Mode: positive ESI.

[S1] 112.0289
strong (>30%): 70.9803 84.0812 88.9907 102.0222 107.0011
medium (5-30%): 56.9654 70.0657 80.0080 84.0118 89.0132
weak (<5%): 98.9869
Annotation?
Unassigned. Retention time: 96 s.

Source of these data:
Organism or sample type: Arabidopsis thaliana
MS platform: Q Exactive
This injection: extract: methanol-water (1:1); genotype: wild type (Col); method: C18 reverse phase, positive ESI, Q Exactive; material: leaves; treatment: wounding; setting: ambient light; time: 0 h after wounding
Dataset: Athaliana WT mutant 0-6h positive mode
